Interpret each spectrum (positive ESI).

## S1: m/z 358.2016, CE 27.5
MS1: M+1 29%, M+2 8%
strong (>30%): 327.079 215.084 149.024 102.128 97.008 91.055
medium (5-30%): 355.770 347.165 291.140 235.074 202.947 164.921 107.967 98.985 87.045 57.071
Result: Tentative composition C21H28NO4+. A better scan would help confirm this. Much of the strong signal is not assigned to this ion. Observed at 19.9 min.

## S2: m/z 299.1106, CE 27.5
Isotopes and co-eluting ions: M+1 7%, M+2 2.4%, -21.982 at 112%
strong (>30%): 299.110 [C12H20NaO7+ precursor]
medium (5-30%): 271.078 211.058 [C8H12NaO5+ (loss of C4H8O2)] 62.982
weak (<5%): 255.133 231.061 225.074 [C9H14NaO5+ (loss of C3H6O2)] 193.122 161.872 155.068 [C6H12NaO3+ (loss of C6H8O4)] 137.060 [C8H9O2+ (loss of C4H11NaO5)] 123.042 [C5H8NaO2+ (loss of C7H12O5)] 111.006 [C3H4NaO3+ (loss of C9H16O4)] 109.102 [C8H13+ (loss of C4H7NaO7)] 100.855 97.101 [C7H13+] 97.008 95.086 [C7H11+] 83.086 [C6H11+] 69.071 [C5H9+] 57.071 [C4H9+]
Result: Composition C12H20NaO7+; not identified further. Likely class: Carboxylic acids and derivatives. Estimated probability 1.00. Observed at 19.9 min.

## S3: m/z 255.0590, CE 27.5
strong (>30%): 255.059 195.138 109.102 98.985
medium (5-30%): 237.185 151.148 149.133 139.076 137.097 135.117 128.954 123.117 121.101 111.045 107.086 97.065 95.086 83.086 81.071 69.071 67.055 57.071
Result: No annotation. The spectrum may be mixed. Observed at 19.9 min.

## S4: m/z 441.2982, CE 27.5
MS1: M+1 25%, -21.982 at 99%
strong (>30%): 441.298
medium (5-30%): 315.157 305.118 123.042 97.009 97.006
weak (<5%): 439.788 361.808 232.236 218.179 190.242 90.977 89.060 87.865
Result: Tentative composition C26H42NaO4+. A better scan would help confirm this. Observed at 20.0 min.

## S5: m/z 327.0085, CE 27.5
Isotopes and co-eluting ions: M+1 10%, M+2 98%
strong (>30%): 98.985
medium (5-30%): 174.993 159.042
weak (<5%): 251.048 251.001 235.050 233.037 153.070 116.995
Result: Tentative composition C9H19Cl3O4P+. Observed at 20.0 min.

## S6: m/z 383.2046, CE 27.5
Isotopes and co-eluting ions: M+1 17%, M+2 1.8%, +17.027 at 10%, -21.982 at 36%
strong (>30%): 383.205 [C18H32NaO7+ precursor]
medium (5-30%): 327.142 [C14H24NaO7+ (loss of C4H8)]
weak (<5%): 303.919 286.086 281.137 [C13H22NaO5+ (loss of C5H10O2)] 267.121 [C12H20NaO5+ (loss of C6H12O2)] 207.063 [C9H12NaO4+ (loss of C9H20O3)] 181.084 [C8H14NaO3+] 159.798 123.042 [C5H8NaO2+] 97.007 88.113
Result: [M+Na]+ of C18H32O7, probably Tributyl citrate, CCCCOC(=O)CC(O)(CC(=O)OCCCC)C(=O)OCCCC. Likely class: Carboxylic acids and derivatives. Estimated probability 0.83. Observed at 20.0 min.
Ranked candidates for C18H32O7 [M+Na]+: 0.83 Tributyl citrate, CCCCOC(=O)CC(O)(CC(=O)OCCCC)C(=O)OCCCC; 0.05 tris(2-methylpropyl) 2-hydroxypropane-1,2,3-tricarboxylate, CC(C)COC(=O)CC(O)(CC(=O)OCC(C)C)C(=O)OCC(C)C; 0.12 none of these

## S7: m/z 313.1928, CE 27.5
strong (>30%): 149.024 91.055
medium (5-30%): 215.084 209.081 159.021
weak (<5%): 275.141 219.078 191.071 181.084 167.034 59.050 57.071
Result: Low-mass fragments fit 91.055 C7H7+. Formula candidates: C17H30O3P+ 0.12. The spectrum may be mixed. Observed at 20.0 min.

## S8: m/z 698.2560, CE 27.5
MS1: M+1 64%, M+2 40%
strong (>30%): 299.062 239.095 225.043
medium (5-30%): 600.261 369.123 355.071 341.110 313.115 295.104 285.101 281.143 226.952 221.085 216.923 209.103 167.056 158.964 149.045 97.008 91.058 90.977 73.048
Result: Likely siloxane background ion. Estimated probability 0.95. Observed at 20.0 min.

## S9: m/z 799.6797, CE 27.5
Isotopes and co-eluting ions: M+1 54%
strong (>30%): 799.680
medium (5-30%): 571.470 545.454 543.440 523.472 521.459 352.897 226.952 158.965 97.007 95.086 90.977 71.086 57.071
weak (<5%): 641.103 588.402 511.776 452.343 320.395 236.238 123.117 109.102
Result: Composition C49H92NaO6+; not identified further. This ion alone may not settle the call. Observed at 20.0 min.

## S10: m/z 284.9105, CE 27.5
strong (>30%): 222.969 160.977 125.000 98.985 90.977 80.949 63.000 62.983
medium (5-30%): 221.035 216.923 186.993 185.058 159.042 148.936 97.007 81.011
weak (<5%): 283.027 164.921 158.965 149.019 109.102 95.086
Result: Likely inorganic or metal-containing ion. A better scan would help confirm this. Estimated probability 0.78. The spectrum may be mixed. Observed at 20.0 min.

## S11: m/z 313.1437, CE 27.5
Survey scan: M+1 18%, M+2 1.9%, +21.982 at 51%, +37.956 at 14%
strong (>30%): 149.024 [C8H5O3+ (loss of C11H16O)] 91.055 [C7H7+]
medium (5-30%): 215.084 209.081 [C11H13O4+ (loss of C8H8)] 159.021
weak (<5%): 275.141 219.079 191.071 181.084 167.034 59.050 57.071
Result: [M+H]+ of C19H20O4; probably Benzyl butyl phthalate, CCCCOC(=O)c1ccccc1C(=O)OCc1ccccc1 or a near isomer. Likely class: Benzene and substituted derivatives. Estimated probability 0.83. Observed at 20.0 min.
Ranked candidates for C19H20O4 [M+H]+: 0.83 Benzyl butyl phthalate, CCCCOC(=O)c1ccccc1C(=O)OCc1ccccc1; 0.17 none of these

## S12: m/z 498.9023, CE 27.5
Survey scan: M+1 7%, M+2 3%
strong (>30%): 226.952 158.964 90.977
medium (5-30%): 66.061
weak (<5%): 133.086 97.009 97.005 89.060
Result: Likely salt cluster ion: C7H3O10F6Na6+. Estimated probability 0.96. Observed at 20.0 min.

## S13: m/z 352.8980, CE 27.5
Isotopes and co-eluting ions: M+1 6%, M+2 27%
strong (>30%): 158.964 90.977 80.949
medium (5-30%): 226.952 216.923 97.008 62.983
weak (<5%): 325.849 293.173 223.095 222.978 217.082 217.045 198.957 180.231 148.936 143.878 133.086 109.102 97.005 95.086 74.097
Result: Likely inorganic or metal-containing ion. Estimated probability 0.80. Observed at 20.0 min.

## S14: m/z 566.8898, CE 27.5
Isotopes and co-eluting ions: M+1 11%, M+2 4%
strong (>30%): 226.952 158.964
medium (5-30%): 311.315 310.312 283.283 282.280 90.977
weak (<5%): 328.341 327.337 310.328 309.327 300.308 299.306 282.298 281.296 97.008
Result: Likely salt cluster ion: C8O8F12Na5+. Estimated probability 0.82. Observed at 20.0 min.

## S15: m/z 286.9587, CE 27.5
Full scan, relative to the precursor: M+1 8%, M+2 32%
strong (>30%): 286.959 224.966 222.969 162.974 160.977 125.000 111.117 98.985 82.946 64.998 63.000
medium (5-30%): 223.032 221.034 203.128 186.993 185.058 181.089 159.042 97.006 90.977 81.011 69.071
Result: [M+H]+ of C6H12Cl3O4P: Tris(2-chloroethyl) phosphate, O=P(OCCCl)(OCCCl)OCCCl. The selected precursor is its M+2 isotope peak. Estimated probability 0.92. Observed at 20.0 min.

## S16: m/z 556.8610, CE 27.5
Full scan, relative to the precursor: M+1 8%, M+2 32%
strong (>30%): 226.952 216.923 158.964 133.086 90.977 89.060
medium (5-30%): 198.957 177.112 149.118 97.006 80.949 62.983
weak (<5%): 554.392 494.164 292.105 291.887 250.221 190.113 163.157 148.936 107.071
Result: Likely inorganic or metal-containing ion. Estimated probability 0.80. Observed at 20.0 min.

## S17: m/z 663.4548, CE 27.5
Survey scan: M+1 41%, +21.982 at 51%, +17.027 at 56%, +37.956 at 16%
strong (>30%): 551.330 [C34H48O4P+ (loss of C8H16)] 495.267 [C30H40O4P+ (loss of C12H24)]
medium (5-30%): 611.387 607.393 [C38H56O4P+ (loss of C4H8)] 555.324 439.204 [C26H32O4P+] 66.055
weak (<5%): 663.461 [C42H64O4P+ precursor] 644.693 586.283 582.219 505.757 499.261 383.141 294.878 226.952 168.892 128.954 97.008 57.071 55.030 55.028
Result: [M+H]+ of C42H63O4P, probably Tris(2,4-di-tert-butylphenyl)phosphate, CC(C)(C)c1ccc(OP(=O)(Oc2ccc(C(C)(C)C)cc2C(C)(C)C)Oc2ccc(C(C)(C)C)cc2C(C)(C)C)c(C(C)(C)C)c1. Likely class: Organic phosphoric acids and derivatives. Estimated probability 0.77. Observed at 20.0 min.
Ranked candidates for C42H63O4P [M+H]+: 0.77 Tris(2,4-di-tert-butylphenyl)phosphate, CC(C)(C)c1ccc(OP(=O)(Oc2ccc(C(C)(C)C)cc2C(C)(C)C)Oc2ccc(C(C)(C)C)cc2C(C)(C)C)c(C(C)(C)C)c1; 0.04 tris(3,5-ditert-butylphenyl) phosphate, CC(C)(C)c1cc(OP(=O)(Oc2cc(C(C)(C)C)cc(C(C)(C)C)c2)Oc2cc(C(C)(C)C)cc(C(C)(C)C)c2)cc(C(C)(C)C)c1; 0.19 none of these

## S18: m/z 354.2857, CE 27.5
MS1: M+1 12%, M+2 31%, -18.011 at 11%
strong (>30%): 103.076 [C5H11O2+]
medium (5-30%): 158.964 90.977 88.113 87.045 [C4H7O2+] 82.946 80.949 59.050 [C3H7O+]
weak (<5%): 328.295 224.845 218.920 163.133 143.129 120.884 119.071 102.128 101.097 [C6H13O+] 97.007 89.060 74.016 64.037
Result: Tentatively CCCCOCCOCCOCOCCOCCOCCCC (C17H36O6, [M+NH4]+). Estimated probability 0.61. Observed at 20.0 min.
Ranked candidates for C17H36O6 [M+NH4]+: 0.61 CCCCOCCOCCOCOCCOCCOCCCC; 0.39 none of these

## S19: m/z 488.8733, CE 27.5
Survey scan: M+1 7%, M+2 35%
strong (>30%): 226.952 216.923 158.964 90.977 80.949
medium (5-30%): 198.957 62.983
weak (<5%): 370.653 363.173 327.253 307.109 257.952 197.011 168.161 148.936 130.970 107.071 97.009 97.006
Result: Likely inorganic or metal-containing ion. Estimated probability 0.80. Observed at 20.1 min.

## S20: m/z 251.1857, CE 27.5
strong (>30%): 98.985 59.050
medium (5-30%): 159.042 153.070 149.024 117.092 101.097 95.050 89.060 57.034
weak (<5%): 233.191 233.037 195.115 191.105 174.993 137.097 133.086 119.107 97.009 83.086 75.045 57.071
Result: Ion C12H27O5+, likely [M+H]+ of C12H26O5; structure open. The spectrum may be mixed. Observed at 20.1 min.

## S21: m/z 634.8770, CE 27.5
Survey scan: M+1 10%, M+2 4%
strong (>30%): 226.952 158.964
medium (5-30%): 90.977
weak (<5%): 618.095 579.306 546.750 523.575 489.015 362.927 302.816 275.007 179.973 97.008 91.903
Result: Likely inorganic or metal-containing ion. Estimated probability 0.80. Observed at 20.1 min.

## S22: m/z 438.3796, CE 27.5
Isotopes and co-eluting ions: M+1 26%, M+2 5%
strong (>30%): 239.149 [C10H23O6+ (loss of C13H29N)] 133.086 89.060
medium (5-30%): 216.923 195.123 [C8H19O5+] 177.113 158.964 151.097 [C6H15O4+] 149.118 [C7H17O3+] 128.954 107.967 107.071 [C4H11O3+] 97.008 90.977 80.949
weak (<5%): 361.942 330.233 220.143 107.971 98.919 87.081 [C5H11O+] 71.086
Result: Ion C23H52NO6+, likely [M+NH4]+ of C23H48O6; structure open. Likely class: Organooxygen compounds. Estimated probability 0.87. Observed at 20.1 min.
Ranked candidates for C23H48O6 [M+NH4]+: 0.13 2-[2-[2-[2-(2-tridecoxyethoxy)ethoxy]ethoxy]ethoxy]ethanol, CCCCCCCCCCCCCOCCOCCOCCOCCOCCO; 0.08 CCCCCCCCCCCC(C)OCCOCCOCCOCCOCCO (in silico); 0.03 CCCCCCCC(CCCCC)OCCOCCOCCOCCOCCO; 0.76 none of these

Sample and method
Organism or sample type: Homo sapiens
Mass spectrometer: Thermo Q Exactive Orbitrap
Method: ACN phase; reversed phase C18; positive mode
Strain: TERT-hWA
Treatment: adipogenic differentiation cocktail
Time: day 19
Material: Adipocyte spheroids
Extract: ACN phase
Project: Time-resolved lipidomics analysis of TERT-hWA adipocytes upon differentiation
